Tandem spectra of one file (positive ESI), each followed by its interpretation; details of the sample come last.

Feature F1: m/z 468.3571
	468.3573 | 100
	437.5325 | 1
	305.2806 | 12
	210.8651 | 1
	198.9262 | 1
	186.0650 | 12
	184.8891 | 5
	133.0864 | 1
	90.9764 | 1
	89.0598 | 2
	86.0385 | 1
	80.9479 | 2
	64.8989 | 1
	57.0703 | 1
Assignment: Fragments with one fitting formula: 133.0864 C6H13O3+, 89.0598 C4H9O2+, 57.0703 C4H9+. No formula scored well. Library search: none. It comes off at 518 s.

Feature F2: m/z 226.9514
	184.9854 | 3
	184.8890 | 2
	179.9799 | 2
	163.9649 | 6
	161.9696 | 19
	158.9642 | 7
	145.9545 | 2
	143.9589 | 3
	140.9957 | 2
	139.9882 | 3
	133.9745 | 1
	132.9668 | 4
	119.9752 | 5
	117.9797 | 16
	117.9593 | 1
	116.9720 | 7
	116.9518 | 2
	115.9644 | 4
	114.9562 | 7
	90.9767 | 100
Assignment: Likely inorganic or metal-containing ion. Confidence 0.80. It comes off at 511 s.

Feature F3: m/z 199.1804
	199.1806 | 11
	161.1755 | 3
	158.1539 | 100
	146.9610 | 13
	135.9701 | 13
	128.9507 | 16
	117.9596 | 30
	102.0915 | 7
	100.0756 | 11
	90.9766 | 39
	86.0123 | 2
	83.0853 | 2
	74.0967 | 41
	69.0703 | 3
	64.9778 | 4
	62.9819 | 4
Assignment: Ion formula probably C11H23N2O+. Confidence 0.64. It comes off at 509 s.
Peak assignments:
74.0967 = C4H12N+
100.0756 = C5H10NO+
102.0915 = C5H12NO+
158.1539 = C9H20NO+
199.1806 = C11H23N2O+ (precursor)

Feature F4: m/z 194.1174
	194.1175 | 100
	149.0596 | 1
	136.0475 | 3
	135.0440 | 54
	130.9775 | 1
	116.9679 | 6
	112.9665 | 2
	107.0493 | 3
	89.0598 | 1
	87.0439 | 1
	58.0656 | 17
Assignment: Tentatively (4-carboxyphenyl)methyl-trimethylazanium, C[N+](C)(C)Cc1ccc(C(=O)O)cc1 (C11H16NO2, [M]+). Confidence 0.57. It comes off at 505 s.
Candidates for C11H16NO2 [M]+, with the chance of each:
(4-carboxyphenyl)methyl-trimethylazanium, C[N+](C)(C)Cc1ccc(C(=O)O)cc1, p=57%
(3-carboxyphenyl)methyl-trimethylazanium, C[N+](C)(C)Cc1cccc(C(=O)O)c1, p=6%
not listed, p=37%
Peak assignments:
58.0656 = C3H8N+
107.0493 = C7H7O+
135.0440 = C8H7O2+
194.1175 = C11H16NO2+ (precursor)

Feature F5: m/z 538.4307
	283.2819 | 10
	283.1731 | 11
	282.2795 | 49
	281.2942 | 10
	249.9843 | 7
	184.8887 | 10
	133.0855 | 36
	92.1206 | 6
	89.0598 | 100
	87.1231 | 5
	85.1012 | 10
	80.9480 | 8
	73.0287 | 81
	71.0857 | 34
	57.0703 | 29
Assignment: Ion formula probably C28H60NO8+. Confidence 0.82. It comes off at 512 s.
Peak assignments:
57.0703 = C4H9+
71.0857 = C5H11+
73.0287 = C3H5O2+
85.1012 = C6H13+
282.2795 = C18H36NO+

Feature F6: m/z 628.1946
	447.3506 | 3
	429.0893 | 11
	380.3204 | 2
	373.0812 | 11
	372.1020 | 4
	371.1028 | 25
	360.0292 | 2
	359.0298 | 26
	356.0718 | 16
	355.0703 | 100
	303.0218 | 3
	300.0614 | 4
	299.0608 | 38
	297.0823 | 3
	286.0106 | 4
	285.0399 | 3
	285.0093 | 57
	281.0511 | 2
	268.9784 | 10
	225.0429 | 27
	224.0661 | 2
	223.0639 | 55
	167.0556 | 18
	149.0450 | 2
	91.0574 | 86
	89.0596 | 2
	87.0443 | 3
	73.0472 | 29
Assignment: Likely siloxane background ion. Confidence 0.95. It comes off at 522 s.

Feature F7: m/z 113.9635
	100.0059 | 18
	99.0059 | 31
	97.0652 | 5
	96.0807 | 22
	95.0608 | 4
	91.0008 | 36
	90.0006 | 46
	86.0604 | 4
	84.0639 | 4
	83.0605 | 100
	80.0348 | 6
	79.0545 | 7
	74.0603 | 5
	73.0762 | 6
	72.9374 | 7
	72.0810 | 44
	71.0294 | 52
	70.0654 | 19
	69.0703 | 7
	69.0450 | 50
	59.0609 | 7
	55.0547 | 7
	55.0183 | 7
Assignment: Reads as iron adduct ion (FeC2H4NO+). A better scan would help confirm this. Confidence 0.92. It comes off at 521 s.

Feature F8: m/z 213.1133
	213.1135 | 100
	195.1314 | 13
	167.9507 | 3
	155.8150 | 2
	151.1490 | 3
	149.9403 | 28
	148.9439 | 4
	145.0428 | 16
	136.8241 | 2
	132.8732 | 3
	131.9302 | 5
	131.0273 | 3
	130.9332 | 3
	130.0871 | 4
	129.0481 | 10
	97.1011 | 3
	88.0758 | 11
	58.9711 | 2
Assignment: Likely inorganic or metal-containing ion. A better scan would help confirm this. Confidence 0.78. It comes off at 515 s.

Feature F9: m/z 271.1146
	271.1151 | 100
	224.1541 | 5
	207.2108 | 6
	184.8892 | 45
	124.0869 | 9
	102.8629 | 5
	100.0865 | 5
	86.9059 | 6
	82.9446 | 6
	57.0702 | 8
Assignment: Fragments with one fitting formula: 124.0869 C6H10N3+, 100.0865 C4H10N3+, 57.0702 C4H9+. No formula scored well. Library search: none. It comes off at 511 s.

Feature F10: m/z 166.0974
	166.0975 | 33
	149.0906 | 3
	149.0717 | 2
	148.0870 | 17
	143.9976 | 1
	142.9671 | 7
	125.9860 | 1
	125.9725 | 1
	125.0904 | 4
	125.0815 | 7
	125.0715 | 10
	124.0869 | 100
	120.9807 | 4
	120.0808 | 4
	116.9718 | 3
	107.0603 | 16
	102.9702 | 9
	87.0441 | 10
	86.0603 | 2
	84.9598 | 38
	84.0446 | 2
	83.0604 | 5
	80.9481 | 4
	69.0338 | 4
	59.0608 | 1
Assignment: Likely formula C8H11N3O ([M+H]+, ion C8H12N3O+). Confidence 0.77. It comes off at 517 s.
Peak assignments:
83.0604 = C4H7N2+
107.0603 = C6H7N2+
124.0869 = C6H10N3+
125.0715 = C6H9N2O+
148.0870 = C8H10N3+
166.0975 = C8H12N3O+ (precursor)

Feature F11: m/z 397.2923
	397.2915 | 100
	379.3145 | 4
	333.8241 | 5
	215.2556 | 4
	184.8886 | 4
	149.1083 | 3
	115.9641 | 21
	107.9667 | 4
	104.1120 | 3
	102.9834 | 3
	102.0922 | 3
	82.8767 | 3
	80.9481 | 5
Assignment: Ion formula probably C21H42NaO5+. This ion alone may not settle the call. It comes off at 504 s.

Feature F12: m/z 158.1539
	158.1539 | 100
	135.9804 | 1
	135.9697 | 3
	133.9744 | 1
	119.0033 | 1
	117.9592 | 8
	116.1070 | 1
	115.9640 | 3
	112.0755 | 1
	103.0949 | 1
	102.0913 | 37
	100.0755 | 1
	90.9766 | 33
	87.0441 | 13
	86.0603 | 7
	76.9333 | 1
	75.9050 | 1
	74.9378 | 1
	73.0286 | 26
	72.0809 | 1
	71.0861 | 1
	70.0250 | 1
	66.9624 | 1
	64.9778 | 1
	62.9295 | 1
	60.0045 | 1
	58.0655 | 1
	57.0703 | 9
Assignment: Ion formula probably C9H20NO+. It comes off at 510 s.

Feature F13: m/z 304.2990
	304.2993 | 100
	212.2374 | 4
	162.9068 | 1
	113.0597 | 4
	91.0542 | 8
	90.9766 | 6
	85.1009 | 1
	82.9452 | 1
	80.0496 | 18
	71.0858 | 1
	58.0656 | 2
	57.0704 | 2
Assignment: Tentatively Benzododecinium, CCCCCCCCCCCC[N+](C)(C)Cc1ccccc1 or a related isomer (C21H38N, [M]+). Confidence 0.52. It comes off at 521 s.
Candidates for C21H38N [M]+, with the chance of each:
Benzododecinium, CCCCCCCCCCCC[N+](C)(C)Cc1ccccc1, p=52%
Cetylpyridinium, CCCCCCCCCCCCCCCC[n+]1ccccc1, p=10%
not listed, p=38%
Peak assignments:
57.0704 = C4H9+
58.0656 = C3H8N+
71.0858 = C5H11+
80.0496 = C5H6N+
85.1009 = C6H13+
91.0542 = C7H7+
212.2374 = C14H30N+
304.2993 = C21H38N+ (precursor)

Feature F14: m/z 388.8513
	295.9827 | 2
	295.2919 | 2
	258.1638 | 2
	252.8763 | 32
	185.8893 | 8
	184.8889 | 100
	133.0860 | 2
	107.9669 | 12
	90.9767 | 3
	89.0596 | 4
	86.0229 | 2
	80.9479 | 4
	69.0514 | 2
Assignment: Likely inorganic or metal-containing ion. Confidence 0.80. It comes off at 514 s.

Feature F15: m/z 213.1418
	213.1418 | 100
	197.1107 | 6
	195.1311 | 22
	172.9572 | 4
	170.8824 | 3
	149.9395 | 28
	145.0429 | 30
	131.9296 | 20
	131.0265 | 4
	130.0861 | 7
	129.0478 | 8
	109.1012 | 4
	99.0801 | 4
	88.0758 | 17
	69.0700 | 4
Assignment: Neutral losses: H2O to 195.1311. Fragments with one fitting formula: 109.1012 C8H13+, 69.0700 C5H9+. No formula scored well. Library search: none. It comes off at 522 s.

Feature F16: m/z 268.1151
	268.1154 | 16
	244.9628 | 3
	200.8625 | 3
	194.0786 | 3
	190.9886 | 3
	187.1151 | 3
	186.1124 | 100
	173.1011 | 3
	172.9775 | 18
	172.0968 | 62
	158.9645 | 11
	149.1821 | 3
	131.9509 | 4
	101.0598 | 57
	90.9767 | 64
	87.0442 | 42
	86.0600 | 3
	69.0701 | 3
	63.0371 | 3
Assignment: Likely formula C11H19NO5 ([M+Na]+, ion C11H19NNaO5+). This ion alone may not settle the call. Confidence 0.73. It comes off at 518 s.
Peak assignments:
87.0442 = C4H7O2+
101.0598 = C5H9O2+
172.0968 = C8H14NO3+
186.1124 = C9H16NO3+
268.1154 = C11H19NNaO5+ (precursor)

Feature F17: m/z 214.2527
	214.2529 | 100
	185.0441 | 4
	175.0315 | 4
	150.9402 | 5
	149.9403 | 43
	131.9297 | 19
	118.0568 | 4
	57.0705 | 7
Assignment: Ion formula probably C14H32N+. It comes off at 514 s.

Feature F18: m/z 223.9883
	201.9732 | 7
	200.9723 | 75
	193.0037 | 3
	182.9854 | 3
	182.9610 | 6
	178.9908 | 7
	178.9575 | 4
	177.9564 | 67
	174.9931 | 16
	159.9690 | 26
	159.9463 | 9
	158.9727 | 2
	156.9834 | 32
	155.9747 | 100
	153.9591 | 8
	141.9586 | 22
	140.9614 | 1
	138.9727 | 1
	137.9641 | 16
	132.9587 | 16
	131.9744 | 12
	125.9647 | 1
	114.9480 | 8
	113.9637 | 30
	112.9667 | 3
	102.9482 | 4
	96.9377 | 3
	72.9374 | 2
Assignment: Likely inorganic or metal-containing ion. Confidence 0.80. It comes off at 517 s.

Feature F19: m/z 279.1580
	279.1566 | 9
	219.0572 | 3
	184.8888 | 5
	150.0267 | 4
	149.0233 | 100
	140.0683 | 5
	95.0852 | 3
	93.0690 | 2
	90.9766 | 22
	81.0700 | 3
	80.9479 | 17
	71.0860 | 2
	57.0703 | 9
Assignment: Likely formula C16H22O4 ([M+H]+, ion C16H23O4+). Likely class: Benzene and substituted derivatives. A better scan would help confirm this. Confidence 0.88. It comes off at 523 s.
Candidates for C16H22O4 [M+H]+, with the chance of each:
Dibutyl phthalate, CCCCOC(=O)c1ccccc1C(=O)OCCCC, p=23%
O=C1CCC2(CC1)OOC1(O2)C2CC3CC(C2)CC1C3, p=6%
Diisobutyl phthalate, CC(C)COC(=O)c1ccccc1C(=O)OCC(C)C, p=5%
not listed, p=66%
Peak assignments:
57.0703 = C4H9+
149.0233 = C8H5O3+
279.1566 = C16H23O4+ (precursor)

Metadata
Species: Mus musculus
Mass spectrometer: Q Exactive
Preparation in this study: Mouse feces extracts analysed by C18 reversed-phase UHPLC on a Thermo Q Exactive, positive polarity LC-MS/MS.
Medium: high-fat diet
Material: feces
Genotype: wild type
Title: SEED - Fpr1
Accession: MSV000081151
